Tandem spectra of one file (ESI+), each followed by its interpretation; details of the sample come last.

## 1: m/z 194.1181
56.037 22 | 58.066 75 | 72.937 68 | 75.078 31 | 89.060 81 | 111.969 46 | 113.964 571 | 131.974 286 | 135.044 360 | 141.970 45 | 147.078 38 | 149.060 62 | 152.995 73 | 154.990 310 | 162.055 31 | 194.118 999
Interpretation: C11H16NO2+; most likely C11H15NO2 as [M+H]+. No structure assigned. RT = 325 s

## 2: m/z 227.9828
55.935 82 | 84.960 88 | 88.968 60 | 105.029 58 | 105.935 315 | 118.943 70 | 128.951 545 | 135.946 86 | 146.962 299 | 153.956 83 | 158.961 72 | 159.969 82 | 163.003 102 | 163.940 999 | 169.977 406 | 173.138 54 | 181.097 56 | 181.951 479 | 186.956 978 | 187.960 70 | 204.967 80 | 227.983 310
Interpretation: Reads as inorganic or metal-containing ion. (p = 0.80). RT = 307 s

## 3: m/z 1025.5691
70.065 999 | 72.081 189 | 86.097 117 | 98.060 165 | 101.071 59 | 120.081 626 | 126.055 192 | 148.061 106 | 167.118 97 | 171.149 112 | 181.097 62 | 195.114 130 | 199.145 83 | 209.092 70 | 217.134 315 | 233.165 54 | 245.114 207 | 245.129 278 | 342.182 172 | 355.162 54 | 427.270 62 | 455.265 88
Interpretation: C50H77N10O13+; most likely C50H76N10O13 as [M+H]+. No structure assigned. (p = 0.75). RT = 290 s.
Peak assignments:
70.065 = C4H8N+
72.081 = C4H10N+
86.097 = C5H12N+
98.060 = C5H8NO+
101.071 = C4H9N2O+
120.081 = C8H10N+
126.055 = C6H8NO2+
148.061 = C5H10NO4+
167.118 = C9H15N2O+
171.149 = C9H19N2O+
181.097 = C9H13N2O2+
195.114 = C10H15N2O2+
199.145 = C10H19N2O2+
209.092 = C10H13N2O3+
217.134 = C13H17N2O+
233.165 = C14H21N2O+
245.114 = C10H17N2O5+
245.129 = C14H17N2O2+
342.182 = C19H24N3O3+

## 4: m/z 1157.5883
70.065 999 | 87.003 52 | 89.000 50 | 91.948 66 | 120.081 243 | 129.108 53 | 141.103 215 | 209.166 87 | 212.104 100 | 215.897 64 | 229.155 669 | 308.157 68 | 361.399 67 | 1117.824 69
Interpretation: Tentative composition C53H81N12O17+. (p = 0.63). RT = 289 s.
Peak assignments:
70.065 = C4H8N+
120.081 = C8H10N+
141.103 = C7H13N2O+
209.166 = C12H21N2O+
212.104 = C9H14N3O3+
229.155 = C11H21N2O3+
308.157 = C10H22N5O6+

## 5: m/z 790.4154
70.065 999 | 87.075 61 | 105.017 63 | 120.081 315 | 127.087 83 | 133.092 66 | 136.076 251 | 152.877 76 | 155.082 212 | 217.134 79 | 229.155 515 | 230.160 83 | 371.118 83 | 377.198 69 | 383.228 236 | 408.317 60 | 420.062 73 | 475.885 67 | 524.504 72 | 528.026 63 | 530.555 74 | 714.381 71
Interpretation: Tentatively CCC(C)C(NC(=O)C1CCCN1C(=O)CNC(=O)C1CCCN1C(=O)C(Cc1ccccc1)NC(=O)C1CCCN1C(=O)C(N)Cc1ccc(O)cc1)C(=O)O or a related isomer (C41H55N7O9, [M+H]+). A better scan would help confirm this. (p = 0.58). RT = 297 s.
Peak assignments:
70.065 = C4H8N+
120.081 = C8H10N+
127.087 = C6H11N2O+
136.076 = C8H10NO+
155.082 = C7H11N2O2+
217.134 = C13H17N2O+
229.155 = C11H21N2O3+
371.118 = C26H15N2O+
714.381 = C35H52N7O9+ (loss of C6H4)
Ranked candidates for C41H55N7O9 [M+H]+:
CCC(C)C(NC(=O)C1CCCN1C(=O)CNC(=O)C1CCCN1C(=O)C(Cc1ccccc1)NC(=O)C1CCCN1C(=O)C(N)Cc1ccc(O)cc1)C(=O)O: 0.58
none of these: 0.42

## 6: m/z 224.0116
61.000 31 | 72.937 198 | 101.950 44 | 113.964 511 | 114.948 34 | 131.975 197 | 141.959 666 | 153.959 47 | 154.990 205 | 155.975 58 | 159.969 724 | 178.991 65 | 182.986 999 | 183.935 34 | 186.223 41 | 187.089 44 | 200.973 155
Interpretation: Reads as inorganic or metal-containing ion. (p = 0.80). RT = 332 s

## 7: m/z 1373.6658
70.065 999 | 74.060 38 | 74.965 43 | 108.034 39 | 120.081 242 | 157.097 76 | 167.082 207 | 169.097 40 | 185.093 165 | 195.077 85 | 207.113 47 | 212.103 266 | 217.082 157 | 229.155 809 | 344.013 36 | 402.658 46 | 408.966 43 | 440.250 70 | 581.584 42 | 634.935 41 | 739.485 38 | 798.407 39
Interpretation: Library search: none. Formula: undetermined. By mass alone: 167.082 C8H11N2O2+, 157.097 C7H13N2O2+, 120.081 C8H10N+, 70.065 C4H8N+. Often a marker: 120.081 (phenylalanine immonium), 70.065 (proline immonium); isomers are possible. RT = 294 s

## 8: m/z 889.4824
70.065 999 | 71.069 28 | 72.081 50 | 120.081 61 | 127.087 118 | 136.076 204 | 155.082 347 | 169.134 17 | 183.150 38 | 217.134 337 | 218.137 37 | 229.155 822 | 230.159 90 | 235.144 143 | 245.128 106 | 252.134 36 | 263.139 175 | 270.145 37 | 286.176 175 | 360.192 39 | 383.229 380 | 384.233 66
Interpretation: Tentatively CCC(C)C(NC(=O)C1CCCN1C(=O)CNC(=O)C1CCCN1C(=O)C(Cc1ccccc1)NC(=O)C1CCCN1C(=O)C(Cc1ccc(O)cc1)NC(=O)C(N)C(C)C)C(=O)O or a related isomer (C46H64N8O10, [M+H]+). (p = 0.52). RT = 309 s.
Peak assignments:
70.065 = C4H8N+
72.081 = C4H10N+
120.081 = C8H10N+
127.087 = C6H11N2O+
136.076 = C8H10NO+
155.082 = C7H11N2O2+
217.134 = C13H17N2O+
229.155 = C11H21N2O3+
235.144 = C13H19N2O2+
245.128 = C14H17N2O2+
263.139 = C14H19N2O3+
286.176 = C13H24N3O4+
Ranked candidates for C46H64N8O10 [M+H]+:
CCC(C)C(NC(=O)C1CCCN1C(=O)CNC(=O)C1CCCN1C(=O)C(Cc1ccccc1)NC(=O)C1CCCN1C(=O)C(Cc1ccc(O)cc1)NC(=O)C(N)C(C)C)C(=O)O: 0.23
CCC(C)C(NC(=O)C1CCCN1C(=O)CNC(=O)C1CCCN1C(=O)C(Cc1ccccc1)NC(=O)C1CCCN1C(=O)C(NC(=O)C(N)Cc1ccc(O)cc1)C(C)C)C(=O)O (in silico): 0.03
none of these: 0.74

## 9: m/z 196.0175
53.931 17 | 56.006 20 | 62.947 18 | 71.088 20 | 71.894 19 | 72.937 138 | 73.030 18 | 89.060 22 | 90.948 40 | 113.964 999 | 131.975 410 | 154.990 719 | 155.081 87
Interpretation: Reads as inorganic or metal-containing ion. (p = 0.80). RT = 322 s

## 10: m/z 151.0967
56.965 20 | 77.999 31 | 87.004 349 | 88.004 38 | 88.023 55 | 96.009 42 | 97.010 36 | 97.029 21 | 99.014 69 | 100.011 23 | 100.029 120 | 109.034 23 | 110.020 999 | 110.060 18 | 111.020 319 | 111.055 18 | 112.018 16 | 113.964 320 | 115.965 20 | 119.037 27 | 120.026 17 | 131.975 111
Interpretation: Tentative composition C6H15O4+. Much of the strong signal is not assigned to this ion. RT = 334 s

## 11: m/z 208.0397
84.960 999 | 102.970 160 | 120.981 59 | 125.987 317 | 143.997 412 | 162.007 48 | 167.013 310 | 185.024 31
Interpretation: Reads as calcium adduct ion (CaC7H10N3O2+). (p = 0.60). RT = 305 s

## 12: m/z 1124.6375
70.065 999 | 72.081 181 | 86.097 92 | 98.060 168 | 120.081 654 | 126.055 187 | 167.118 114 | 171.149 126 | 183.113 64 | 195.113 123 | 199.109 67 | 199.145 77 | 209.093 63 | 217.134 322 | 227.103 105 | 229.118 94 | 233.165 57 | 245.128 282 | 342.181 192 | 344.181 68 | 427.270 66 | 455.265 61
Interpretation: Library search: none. Formula: undetermined. By mass alone: 171.149 C9H19N2O+, 167.118 C9H15N2O+, 126.055 C6H8NO2+, 120.081 C8H10N+, 98.060 C5H8NO+, 86.097 C5H12N+, 72.081 C4H10N+, 70.065 C4H8N+. Often a marker: 120.081 (phenylalanine immonium), 70.065 (proline immonium); isomers are possible. RT = 311 s

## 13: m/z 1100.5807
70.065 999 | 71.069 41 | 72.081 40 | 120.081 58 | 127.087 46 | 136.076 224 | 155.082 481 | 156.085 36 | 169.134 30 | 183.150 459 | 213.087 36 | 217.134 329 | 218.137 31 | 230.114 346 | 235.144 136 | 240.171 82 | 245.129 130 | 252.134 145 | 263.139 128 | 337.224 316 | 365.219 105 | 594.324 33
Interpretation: Tentatively CCC(C)C(NC(=O)C1CCCN1C(=O)CNC(=O)C1CCCN1C(=O)C(Cc1ccccc1)NC(=O)C1CCCN1C(=O)C(Cc1ccc(O)cc1)NC(=O)C(N)C(C)C)C(=O)N1CCCC1C(=O)NC(CC(N)=O)C(=O)O or a related isomer (C55H77N11O13, [M+H]+). Class: Carboxylic acids and derivatives. (p = 0.56). RT = 290 s.
Peak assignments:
70.065 = C4H8N+
72.081 = C4H10N+
120.081 = C8H10N+
127.087 = C6H11N2O+
136.076 = C8H10NO+
155.082 = C7H11N2O2+
183.150 = C10H19N2O+
217.134 = C13H17N2O+
230.114 = C9H16N3O4+
235.144 = C13H19N2O2+
240.171 = C12H22N3O2+
245.129 = C14H17N2O2+
252.134 = C12H18N3O3+
263.139 = C14H19N2O3+
365.219 = C18H29N4O4+
Ranked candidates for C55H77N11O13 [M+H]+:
CCC(C)C(NC(=O)C1CCCN1C(=O)CNC(=O)C1CCCN1C(=O)C(Cc1ccccc1)NC(=O)C1CCCN1C(=O)C(Cc1ccc(O)cc1)NC(=O)C(N)C(C)C)C(=O)N1CCCC1C(=O)NC(CC(N)=O)C(=O)O: 0.56
none of these: 0.44

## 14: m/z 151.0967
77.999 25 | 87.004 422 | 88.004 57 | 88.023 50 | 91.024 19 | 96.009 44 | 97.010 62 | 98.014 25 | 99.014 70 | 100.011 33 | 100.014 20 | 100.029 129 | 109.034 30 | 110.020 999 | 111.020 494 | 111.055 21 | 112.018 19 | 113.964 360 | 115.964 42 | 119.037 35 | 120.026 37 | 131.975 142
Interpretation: Tentative composition C6H15O4+. Much of the strong signal is not assigned to this ion. RT = 305 s

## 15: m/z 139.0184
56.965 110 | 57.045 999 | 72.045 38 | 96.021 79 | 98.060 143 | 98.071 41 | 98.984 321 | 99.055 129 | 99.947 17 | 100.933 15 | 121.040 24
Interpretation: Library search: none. Formula: undetermined. By mass alone: 57.045 C2H5N2+. RT = 292 s

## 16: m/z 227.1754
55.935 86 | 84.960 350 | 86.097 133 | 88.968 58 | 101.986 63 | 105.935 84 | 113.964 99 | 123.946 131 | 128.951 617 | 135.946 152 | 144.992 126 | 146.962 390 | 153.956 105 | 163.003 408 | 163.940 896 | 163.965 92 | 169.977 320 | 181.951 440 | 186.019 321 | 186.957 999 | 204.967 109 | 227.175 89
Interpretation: Tentative composition C12H23N2O2+. The call may need more than this one scan. Much of the strong signal is not assigned to this ion. RT = 300 s

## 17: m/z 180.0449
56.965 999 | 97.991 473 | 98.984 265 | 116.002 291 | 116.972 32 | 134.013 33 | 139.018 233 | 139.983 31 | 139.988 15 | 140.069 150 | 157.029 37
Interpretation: Reads as calcium adduct ion (CaC6H10N3O+). (p = 0.73). RT = 295 s

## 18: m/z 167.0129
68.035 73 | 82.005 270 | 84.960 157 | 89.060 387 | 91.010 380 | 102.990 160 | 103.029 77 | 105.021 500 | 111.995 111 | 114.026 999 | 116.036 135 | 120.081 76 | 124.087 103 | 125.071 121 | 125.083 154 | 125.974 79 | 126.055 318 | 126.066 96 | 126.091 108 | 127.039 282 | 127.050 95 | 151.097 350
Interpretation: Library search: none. Formula: undetermined. RT = 328 s

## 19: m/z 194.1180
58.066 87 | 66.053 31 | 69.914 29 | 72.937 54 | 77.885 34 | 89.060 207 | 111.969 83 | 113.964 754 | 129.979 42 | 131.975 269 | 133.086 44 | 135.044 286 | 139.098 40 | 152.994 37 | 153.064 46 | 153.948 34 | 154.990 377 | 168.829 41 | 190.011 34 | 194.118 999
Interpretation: C11H16NO2+; most likely C11H15NO2 as [M+H]+. No structure assigned. RT = 302 s

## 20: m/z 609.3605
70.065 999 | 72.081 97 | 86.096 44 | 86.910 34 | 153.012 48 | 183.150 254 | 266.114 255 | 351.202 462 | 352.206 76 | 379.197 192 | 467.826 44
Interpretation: C29H49N6O8+; most likely C29H48N6O8 as [M+H]+. No structure assigned. (p = 0.73). RT = 306 s.
Peak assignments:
70.065 = C4H8N+
72.081 = C4H10N+
86.096 = C5H12N+
183.150 = C10H19N2O+
266.114 = C12H16N3O4+
379.197 = C18H27N4O5+

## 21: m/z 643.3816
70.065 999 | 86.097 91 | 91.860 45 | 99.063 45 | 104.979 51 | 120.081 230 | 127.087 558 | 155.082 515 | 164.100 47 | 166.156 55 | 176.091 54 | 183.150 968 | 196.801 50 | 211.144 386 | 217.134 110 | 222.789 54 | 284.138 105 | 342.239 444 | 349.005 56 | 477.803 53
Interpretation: Tentatively CCC(C)C(NC(=O)C1CCCN1C(=O)C(Cc1ccccc1)NC(=O)C1CCCN1C(=O)CN)C(=O)NC(CC(C)C)C(=O)O or a related isomer (C33H50N6O7, [M+H]+). (p = 0.51). RT = 318 s.
Peak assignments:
70.065 = C4H8N+
86.097 = C5H12N+
120.081 = C8H10N+
127.087 = C6H11N2O+
155.082 = C7H11N2O2+
183.150 = C10H19N2O+
211.144 = C11H19N2O2+
217.134 = C13H17N2O+
342.239 = C17H32N3O4+
Ranked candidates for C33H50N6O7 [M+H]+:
CCC(C)C(NC(=O)C(NC(=O)C1CCCN1C(=O)C(Cc1ccccc1)NC(=O)C1CCCN1C(=O)CN)C(C)CC)C(=O)O: 0.20
CCC(C)C(NC(=O)C1CCCN1C(=O)C(Cc1ccccc1)NC(=O)C1CCCN1C(=O)CN)C(=O)NC(CC(C)C)C(=O)O: 0.08
none of these: 0.72

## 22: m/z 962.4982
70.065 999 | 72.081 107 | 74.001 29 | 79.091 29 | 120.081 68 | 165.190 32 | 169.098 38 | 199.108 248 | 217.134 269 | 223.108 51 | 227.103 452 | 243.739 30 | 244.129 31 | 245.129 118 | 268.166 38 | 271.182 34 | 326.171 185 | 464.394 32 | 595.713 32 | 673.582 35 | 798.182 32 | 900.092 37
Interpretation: C48H68N9O12+; most likely C48H67N9O12 as [M+H]+. No structure assigned. (p = 0.90). RT = 313 s.
Peak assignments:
70.065 = C4H8N+
72.081 = C4H10N+
120.081 = C8H10N+
199.108 = C9H15N2O3+
217.134 = C13H17N2O+
223.108 = C11H15N2O3+
227.103 = C10H15N2O4+
245.129 = C14H17N2O2+
326.171 = C15H24N3O5+
Ranked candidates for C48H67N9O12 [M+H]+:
CC(NC(=O)C(N)C(C)C)C(=O)N1CCCC1C(=O)NC(Cc1ccccc1)C(=O)N1CCCC1C(=O)NC(CCC(=O)O)C(=O)NC(C(=O)NC(Cc1ccccc1)C(=O)NCC(=O)O)C(C)C (in silico): 0.10
none of these: 0.90

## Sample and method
Source: Staphylococcus aureus
Acquired on: Q Exactive
Preparation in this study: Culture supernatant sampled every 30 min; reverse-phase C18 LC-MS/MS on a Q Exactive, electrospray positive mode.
Material: culture supernatant
Time: 30 min
Method: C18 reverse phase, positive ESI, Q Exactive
Strain: USA300
Medium: cation-adjusted Mueller-Hinton broth
Project: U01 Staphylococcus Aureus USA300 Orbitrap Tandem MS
Keywords: RPMI, CA-MHB, Exometabolomics
